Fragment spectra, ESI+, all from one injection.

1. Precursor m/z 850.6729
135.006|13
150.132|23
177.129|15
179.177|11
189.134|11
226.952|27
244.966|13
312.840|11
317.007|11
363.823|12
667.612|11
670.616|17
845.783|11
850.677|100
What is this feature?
Best ion formula, uncertain: C48H93NNaO9+. Another ion of the same compound would help confirm this. RT = 13.5 min

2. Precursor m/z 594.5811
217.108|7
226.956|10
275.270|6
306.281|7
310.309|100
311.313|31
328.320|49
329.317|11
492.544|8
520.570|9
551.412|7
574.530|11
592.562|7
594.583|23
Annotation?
Best ion formula, uncertain: C38H76NO3+. This scan alone may not settle the call. Estimated probability 0.51. RT = 13.7 min

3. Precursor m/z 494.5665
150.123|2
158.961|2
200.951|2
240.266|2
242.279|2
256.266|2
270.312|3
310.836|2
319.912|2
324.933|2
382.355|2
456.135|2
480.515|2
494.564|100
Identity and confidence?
Best ion formula, uncertain: C34H72N+. RT = 13.6 min

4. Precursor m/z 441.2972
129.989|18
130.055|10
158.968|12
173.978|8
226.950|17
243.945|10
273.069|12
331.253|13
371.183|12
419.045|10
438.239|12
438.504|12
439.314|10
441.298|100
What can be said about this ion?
Best ion formula, uncertain: C26H42NaO4+. Another ion of the same compound would help confirm this. RT = 13.6 min

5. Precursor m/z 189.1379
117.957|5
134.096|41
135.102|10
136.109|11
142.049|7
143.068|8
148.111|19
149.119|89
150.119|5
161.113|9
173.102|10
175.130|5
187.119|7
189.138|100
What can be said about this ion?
The ion is C12H17N2+. This scan alone may not settle the call. Estimated probability 0.96. RT = 13.6 min

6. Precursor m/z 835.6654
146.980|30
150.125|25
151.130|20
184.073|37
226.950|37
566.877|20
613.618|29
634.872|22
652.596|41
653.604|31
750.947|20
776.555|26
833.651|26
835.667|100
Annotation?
Best ion formula, uncertain: C47H93N2NaO6P+. Another ion of the same compound would help confirm this. RT = 13.5 min

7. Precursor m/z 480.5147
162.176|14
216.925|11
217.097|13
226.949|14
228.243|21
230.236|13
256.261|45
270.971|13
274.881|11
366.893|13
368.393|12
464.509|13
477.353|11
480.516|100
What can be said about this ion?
Best ion formula, uncertain: C32H66NO+. RT = 13.4 min

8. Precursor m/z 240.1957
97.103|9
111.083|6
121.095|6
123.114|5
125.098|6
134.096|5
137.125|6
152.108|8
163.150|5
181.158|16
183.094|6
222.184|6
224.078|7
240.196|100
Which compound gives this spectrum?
Neutral losses: H2O to 222.184. Best ion formula, uncertain: C14H26NO2+. This scan alone may not settle the call. RT = 13.5 min

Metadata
Species: Streptococcus mitis
Mass spectrometer: maXis
Preparation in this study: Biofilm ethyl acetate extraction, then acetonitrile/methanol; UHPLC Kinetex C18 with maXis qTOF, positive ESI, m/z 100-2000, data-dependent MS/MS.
Material: biofilm extract
Data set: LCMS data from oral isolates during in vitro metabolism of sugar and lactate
Keywords: oral bacteria
